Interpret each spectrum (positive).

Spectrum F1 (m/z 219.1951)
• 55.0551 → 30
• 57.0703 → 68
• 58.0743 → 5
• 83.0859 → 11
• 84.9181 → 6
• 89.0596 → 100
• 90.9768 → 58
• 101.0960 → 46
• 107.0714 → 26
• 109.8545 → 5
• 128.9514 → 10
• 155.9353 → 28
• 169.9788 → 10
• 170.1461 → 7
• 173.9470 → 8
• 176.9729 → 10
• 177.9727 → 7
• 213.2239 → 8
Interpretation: [M+H]+ of C12H26O3; best candidate, uncertain: 1-[2-(2-butoxyethoxy)ethoxy]butane, CCCCOCCOCCOCCCC. This scan alone may not settle the call. tR 4.9 min.
Ranked candidates for C12H26O3 [M+H]+: 1-[2-(2-butoxyethoxy)ethoxy]butane, CCCCOCCOCCOCCCC 0.68; something else 0.32
Fragment ions: 107.0714 C4H11O3+; 101.0960 C6H13O+; 83.0859 C6H11+; 57.0703 C4H9+; 55.0551 C4H7+

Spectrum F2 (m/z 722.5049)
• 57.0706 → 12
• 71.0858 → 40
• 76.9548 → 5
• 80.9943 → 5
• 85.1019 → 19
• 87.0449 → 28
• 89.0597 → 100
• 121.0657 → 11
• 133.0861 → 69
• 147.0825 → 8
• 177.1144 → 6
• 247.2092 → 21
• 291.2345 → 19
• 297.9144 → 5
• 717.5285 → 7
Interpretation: [M+NH4]+ of C37H68O12; a weak lead is CCCCCCCCCc1ccc(OCCOCCOCCOCCOCCOCCOCCOCCOCCOCCOCCO)cc1 or something close to it. tR 5.2 min.
Ranked candidates for C37H68O12 [M+NH4]+: CCCCCCCCCc1ccc(OCCOCCOCCOCCOCCOCCOCCOCCOCCOCCOCCO)cc1 0.35; CCCCCCC(C)(C)c1ccc(OCCOCCOCCOCCOCCOCCOCCOCCOCCOCCOCCO)cc1 0.11; CCC(C)CCC(CC)c1ccc(OCCOCCOCCOCCOCCOCCOCCOCCOCCOCCOCCO)cc1 0.06; something else 0.48
Fragment ions: 291.2345 C19H31O2+; 133.0861 C6H13O3+; 121.0657 C8H9O+; 89.0597 C4H9O2+; 87.0449 C4H7O2+; 85.1019 C6H13+; 71.0858 C5H11+; 57.0706 C4H9+

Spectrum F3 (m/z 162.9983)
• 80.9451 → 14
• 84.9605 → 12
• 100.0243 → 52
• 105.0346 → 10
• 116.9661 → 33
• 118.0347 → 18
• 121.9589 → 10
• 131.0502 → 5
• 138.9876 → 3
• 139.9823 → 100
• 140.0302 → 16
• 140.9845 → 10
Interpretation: Likely inorganic or metal-containing ion. tR 4.6 min.

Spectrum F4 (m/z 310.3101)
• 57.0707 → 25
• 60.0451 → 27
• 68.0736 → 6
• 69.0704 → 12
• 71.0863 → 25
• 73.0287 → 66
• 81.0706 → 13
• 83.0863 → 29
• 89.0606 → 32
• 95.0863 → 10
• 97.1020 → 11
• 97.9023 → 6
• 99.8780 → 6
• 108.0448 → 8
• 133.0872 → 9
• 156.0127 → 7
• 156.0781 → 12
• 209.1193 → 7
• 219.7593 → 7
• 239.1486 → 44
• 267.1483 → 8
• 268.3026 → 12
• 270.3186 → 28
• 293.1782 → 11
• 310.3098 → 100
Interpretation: Ion formula probably C20H40NO+. Possibly formed in the source. tR 5.2 min.

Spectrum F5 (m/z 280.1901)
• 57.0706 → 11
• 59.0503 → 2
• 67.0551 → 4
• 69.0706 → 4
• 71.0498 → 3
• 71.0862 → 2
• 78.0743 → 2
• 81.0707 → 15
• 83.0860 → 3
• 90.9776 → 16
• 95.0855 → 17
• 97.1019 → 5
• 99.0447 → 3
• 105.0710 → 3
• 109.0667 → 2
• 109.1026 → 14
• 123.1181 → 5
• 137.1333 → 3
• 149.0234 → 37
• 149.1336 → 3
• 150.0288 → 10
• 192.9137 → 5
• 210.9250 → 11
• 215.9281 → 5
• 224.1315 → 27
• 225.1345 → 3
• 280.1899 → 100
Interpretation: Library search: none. No confident formula. tR 5.1 min.

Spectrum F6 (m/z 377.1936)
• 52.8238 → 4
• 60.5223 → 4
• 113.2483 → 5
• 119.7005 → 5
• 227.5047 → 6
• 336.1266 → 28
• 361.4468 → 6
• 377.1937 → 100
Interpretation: Ion formula probably C19H30NaO6+. This scan alone may not settle the call. tR 4.6 min.

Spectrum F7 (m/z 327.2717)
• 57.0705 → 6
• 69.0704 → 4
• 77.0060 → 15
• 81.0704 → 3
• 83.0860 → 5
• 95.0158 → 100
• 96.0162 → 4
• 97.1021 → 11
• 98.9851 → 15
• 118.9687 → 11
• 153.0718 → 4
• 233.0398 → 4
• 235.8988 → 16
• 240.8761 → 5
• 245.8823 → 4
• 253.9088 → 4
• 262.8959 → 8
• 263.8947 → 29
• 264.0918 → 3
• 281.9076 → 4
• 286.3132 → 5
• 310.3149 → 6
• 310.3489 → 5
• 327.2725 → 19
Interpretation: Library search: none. No confident formula. tR 5.1 min.

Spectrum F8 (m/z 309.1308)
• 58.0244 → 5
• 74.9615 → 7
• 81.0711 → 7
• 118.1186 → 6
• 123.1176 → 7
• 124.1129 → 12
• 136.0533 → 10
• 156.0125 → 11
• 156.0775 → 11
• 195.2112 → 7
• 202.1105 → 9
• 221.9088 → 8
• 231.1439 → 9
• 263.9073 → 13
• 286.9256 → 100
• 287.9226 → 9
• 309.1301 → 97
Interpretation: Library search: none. No confident formula. tR 4.2 min.

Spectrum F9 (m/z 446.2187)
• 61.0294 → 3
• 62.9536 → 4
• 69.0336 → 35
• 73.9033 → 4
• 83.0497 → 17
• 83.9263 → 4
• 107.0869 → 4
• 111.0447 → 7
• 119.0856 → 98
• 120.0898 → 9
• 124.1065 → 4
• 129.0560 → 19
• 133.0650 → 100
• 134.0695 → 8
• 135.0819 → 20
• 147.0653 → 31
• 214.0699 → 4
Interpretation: Ion formula probably C24H32NO7+. This ion alone may not settle the call. tR 4.3 min.
Fragment ions: 214.0699 C9H12NO5+; 147.0653 C6H11O4+; 133.0650 C9H9O+; 129.0560 C6H9O3+; 119.0856 C9H11+; 111.0447 C6H7O2+; 83.0497 C5H7O+; 69.0336 C4H5O+

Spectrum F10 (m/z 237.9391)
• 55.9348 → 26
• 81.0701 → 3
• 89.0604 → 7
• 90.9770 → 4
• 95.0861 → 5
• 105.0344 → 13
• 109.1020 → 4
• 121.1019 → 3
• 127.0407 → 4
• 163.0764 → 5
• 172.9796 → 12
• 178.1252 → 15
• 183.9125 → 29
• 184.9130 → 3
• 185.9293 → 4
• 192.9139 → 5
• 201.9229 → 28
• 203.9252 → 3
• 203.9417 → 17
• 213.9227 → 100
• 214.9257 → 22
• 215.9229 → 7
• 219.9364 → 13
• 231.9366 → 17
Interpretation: Likely inorganic or metal-containing ion. tR 4.1 min.

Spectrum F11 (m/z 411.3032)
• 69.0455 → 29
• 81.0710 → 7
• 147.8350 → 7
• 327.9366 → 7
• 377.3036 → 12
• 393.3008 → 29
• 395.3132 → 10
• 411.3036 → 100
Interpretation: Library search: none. No confident formula. tR 4.1 min.

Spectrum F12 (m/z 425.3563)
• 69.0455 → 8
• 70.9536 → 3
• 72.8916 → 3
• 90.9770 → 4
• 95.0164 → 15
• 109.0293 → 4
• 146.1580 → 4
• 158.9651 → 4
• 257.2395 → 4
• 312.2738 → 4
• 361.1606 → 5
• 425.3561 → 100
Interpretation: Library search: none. No confident formula. tR 5.2 min.

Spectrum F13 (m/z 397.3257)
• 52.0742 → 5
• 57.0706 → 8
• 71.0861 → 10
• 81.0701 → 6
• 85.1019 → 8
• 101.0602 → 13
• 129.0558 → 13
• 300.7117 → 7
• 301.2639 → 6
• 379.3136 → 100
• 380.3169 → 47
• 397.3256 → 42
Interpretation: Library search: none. No confident formula. Losses from the precursor: H2O to 379.3136. tR 4.4 min.

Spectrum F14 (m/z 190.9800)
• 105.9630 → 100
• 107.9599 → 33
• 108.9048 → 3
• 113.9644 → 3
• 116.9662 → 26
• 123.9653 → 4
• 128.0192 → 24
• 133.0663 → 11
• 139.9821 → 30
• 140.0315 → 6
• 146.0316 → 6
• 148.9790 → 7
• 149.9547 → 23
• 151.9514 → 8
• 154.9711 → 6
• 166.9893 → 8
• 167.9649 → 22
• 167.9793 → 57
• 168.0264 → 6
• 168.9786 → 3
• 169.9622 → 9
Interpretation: Likely inorganic or metal-containing ion. tR 4.0 min.

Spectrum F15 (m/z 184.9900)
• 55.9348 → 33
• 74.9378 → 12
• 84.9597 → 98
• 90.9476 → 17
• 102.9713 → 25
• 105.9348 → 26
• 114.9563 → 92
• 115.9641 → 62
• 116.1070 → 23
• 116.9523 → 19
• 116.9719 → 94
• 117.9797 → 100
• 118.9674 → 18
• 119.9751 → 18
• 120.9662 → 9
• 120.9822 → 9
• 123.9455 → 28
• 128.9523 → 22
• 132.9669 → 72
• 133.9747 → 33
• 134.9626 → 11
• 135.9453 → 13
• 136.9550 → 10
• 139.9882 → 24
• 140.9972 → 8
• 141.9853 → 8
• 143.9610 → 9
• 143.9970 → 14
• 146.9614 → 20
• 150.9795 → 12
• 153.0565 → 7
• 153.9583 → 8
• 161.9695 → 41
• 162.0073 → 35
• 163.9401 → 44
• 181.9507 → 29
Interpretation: Likely inorganic or metal-containing ion. tR 4.9 min.

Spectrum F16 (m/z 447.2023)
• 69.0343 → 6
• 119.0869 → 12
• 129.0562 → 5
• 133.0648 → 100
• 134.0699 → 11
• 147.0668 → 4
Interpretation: Likely formula C24H30O8 ([M+H]+, ion C24H31O8+). Class: Benzene and substituted derivatives. tR 4.3 min.
Fragment ions: 133.0648 C9H9O+; 119.0869 C9H11+; 69.0343 C4H5O+

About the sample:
Mass spectrometer: Q Exactive
Study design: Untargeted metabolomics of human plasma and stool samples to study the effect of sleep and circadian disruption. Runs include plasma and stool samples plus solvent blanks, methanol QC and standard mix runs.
Method: C18 RP-UHPLC, positive mode, Q Exactive
Run type: blank
Dataset: ONR HumanStudy
Keywords: Sleep
Repository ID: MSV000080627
